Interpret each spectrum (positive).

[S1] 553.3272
medium (5 to 20%): 70.0686	211.1478 [C16H19+]	120.0799 [C8H10N+]	440.2348	329.1768 [C20H25O4+]	183.1447	214.0966	245.1178 [C15H17O3+]	169.1487	227.1757 [C12H23N2O2+]	129.0706 [C10H9+]	133.0620 [C4H9N2O3+]	536.3062 [C32H42NO6+ (loss of NH3)]	343.1988	483.3465	213.0879 [C9H13N2O4+]	98.0615 [C5H8NO+]	126.0544 [C6H8NO2+]
tall (over 20%): 230.1147	244.1294	229.1553 [C11H21N2O3+]	212.1082 [C14H14NO+]
Call: Best ion formula, uncertain: C32H45N2O6+. Retention time: 141 s.
Candidates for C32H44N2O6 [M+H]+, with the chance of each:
  COc1ccc(C(=O)NC(CO)CC(C)C)c(N2CCC(COc3cccc(C(CC(=O)O)C4CC4)c3)CC2)c1, p=22%
  none of these, p=78%

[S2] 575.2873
medium (5 to 20%): 216.0973 [C8H14N3O4+]	226.1230 [C15H16NO+]	429.2140	115.0901	198.1279 [C14H16N+]	326.1557 [C11H24N3O8+]	234.1156	170.0619 [C11H8NO+]	525.8628	213.0814 [C4H13N4O6+]	267.1404	142.1100	511.2035	246.1284 [C18H16N+]
tall (over 20%): 428.2139	217.1340 [C13H17N2O+]	245.1315 [C19H17+]	331.1670	120.0843	332.1740	237.1214	98.0615 [C5H8NO+]
Call: [M+H]+ of C27H38N6O8; a weak lead is NC(=O)CCC(NC(=O)C1CCCN1C(=O)C1CCCN1C(=O)C(N)Cc1ccccc1)C(=O)NC(CO)C(=O)O or something close to it. Class: Polypeptides. A better scan would help confirm this. Retention time: 138 s.
Candidates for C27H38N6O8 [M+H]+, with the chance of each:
  NC(=O)CCC(NC(=O)C1CCCN1C(=O)C1CCCN1C(=O)C(N)Cc1ccccc1)C(=O)NC(CO)C(=O)O, p=67%
  none of these, p=33%

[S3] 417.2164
medium (5 to 20%): 145.0553	128.0950	159.0705	168.0645 [C8H10NO3+]	263.1444 [C19H19O+ (loss of C2H10N4O4)]	72.0835	162.0946	115.0397 [C5H7O3+]	202.1076 [C9H16NO4+]	211.1411 [C6H19N4O4+]	99.0463	303.1472	86.0986	236.0457	187.1098	328.1467 [C21H18N3O+ (loss of H11NO4)]	197.1098
tall (over 20%): 155.0826 [C7H11N2O2+]	127.0886	216.1260	217.1376	70.0645 [C4H8N+]
Call: Ion C21H29N4O5+, likely [M+H]+ of C21H28N4O5; structure open. Class: Polypeptides. A better scan would help confirm this. Retention time: 146 s.
Candidates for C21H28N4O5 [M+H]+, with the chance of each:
  NCC(=O)N1CCCC1C(=O)NC(Cc1ccccc1)C(=O)N1CCCC1C(=O)O (in silico), p=12%
  none of these, p=88%

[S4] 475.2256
short (up to 5%): 104.0539 [C4H10NS+]	247.0711	270.1595	208.1509	343.1162	287.0743
medium (5 to 20%): 171.0733	153.0643 [C7H9N2O2+]	230.1582	183.1478 [C10H19N2O+]	219.0790	159.0577 [C6H11N2OS+]	154.0517	121.0387 [C6H5N2O+]	146.0396
tall (over 20%): 229.1557 [C11H21N2O3+]
Call: Best ion formula, uncertain: C20H35N4O7S+. A better scan would help confirm this. Retention time: 147 s.

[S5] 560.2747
short (up to 5%): 70.0646 [C4H8N+]	298.1491	247.1159	344.0731 [C17H14NO7+]
medium (5 to 20%): 217.1306 [C8H17N4O3+]	120.0826 [C8H10N+]	141.1040 [C7H13N2O+]	316.1635	246.1210	392.1827	317.1695	148.0646
tall (over 20%): 245.1148	169.0978 [C8H13N2O2+]
Call: [M+H]+ of C27H37N5O8; probably CC(N)C(=O)N1CCCC1C(=O)NC(Cc1ccccc1)C(=O)N1CCCC1C(=O)NC(CCC(=O)O)C(=O)O or a near isomer. Class: Polypeptides. Retention time: 140 s.
Candidates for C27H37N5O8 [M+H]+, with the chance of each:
  CC(N)C(=O)N1CCCC1C(=O)NC(Cc1ccccc1)C(=O)N1CCCC1C(=O)NC(CCC(=O)O)C(=O)O, p=75%
  none of these, p=25%

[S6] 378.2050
medium (5 to 20%): 212.1107	201.1257	239.1407	166.0791	175.0730 [C6H11N2O4+]	184.1116 [C13H14N+ (loss of C6H14N2O5)]	168.0894	183.1504 [C10H19N2O+ (loss of C9H9NO4)]	252.1264	298.1412	282.1097	197.1278 [C10H17N2O2+ (loss of C9H11NO3)]	217.1386
tall (over 20%): 229.1534 [C11H21N2O3+ (loss of C8H7NO2)]	167.0830 [C8H11N2O2+]	157.0645 [C11H9O+]	203.0693 [C12H11O3+ (loss of C7H17N3O2)]	86.0979 [C5H12N+]	70.0643 [C4H8N+]	309.1434 [C15H21N2O5+ (loss of C4H7N)]	193.1212 [C12H17O2+ (loss of C7H11N3O3)]	195.0761 [C9H11N2O3+ (loss of C10H17NO2)]
Call: Best ion formula, uncertain: C19H28N3O5+. A better scan would help confirm this. Retention time: 155 s.

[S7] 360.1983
medium (5 to 20%): 70.0675	104.0519 [C4H10NS+]	183.1469	230.1584
tall (over 20%): 229.1548 [C11H21N2O3+ (loss of C5H9NOS)]
Call: Best ion formula, uncertain: C16H30N3O4S+. A better scan would help confirm this. Retention time: 140 s.
Candidates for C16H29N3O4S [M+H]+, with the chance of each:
  Met-Pro-Ile, CCC(C)C(NC(=O)C1CCCN1C(=O)C(N)CCSC)C(=O)O, p=21%
  Met-Pro-Leu, CSCCC(N)C(=O)N1CCCC1C(=O)NC(CC(C)C)C(=O)O, p=4%
  CSCCC(N)C(=O)N1CCC(C(=O)NC(C(=O)O)C(C)C)CC1, p=3%
  none of these, p=72%

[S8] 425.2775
medium (5 to 20%): 312.1899 [C15H26N3O4+ (loss of C6H11NO)]	310.2164	70.0695	150.0412 [C4H8NO5+]	262.1217	335.1345	72.0835	170.1449	182.1301	189.0855 [C7H13N2O4+]	358.1663	184.1485	249.1695	167.1466	171.1024 [C9H15O3+]	198.1402	252.0774
tall (over 20%): 211.1442 [C11H19N2O2+]	197.1275 [C10H17N2O2+]	183.1500 [C10H19N2O+]	215.1357	169.1305
Call: Ion C21H37N4O5+, likely [M+H]+ of C21H36N4O5; structure open. A better scan would help confirm this. Retention time: 147 s.
Candidates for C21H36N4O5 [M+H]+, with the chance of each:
  CC(C)CC(N)C(=O)N1CCCC1C(=O)NC(C(=O)N1CCCC1C(=O)O)C(C)C (in silico), p=13%
  CCC(C)C(N)C(=O)N1CCCC1C(=O)NC(C(=O)N1CCCC1C(=O)O)C(C)C (in silico), p=4%
  none of these, p=83%

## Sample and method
Sample origin: Pseudomonas aeruginosa
Mass spectrometer: microTOF LC
Run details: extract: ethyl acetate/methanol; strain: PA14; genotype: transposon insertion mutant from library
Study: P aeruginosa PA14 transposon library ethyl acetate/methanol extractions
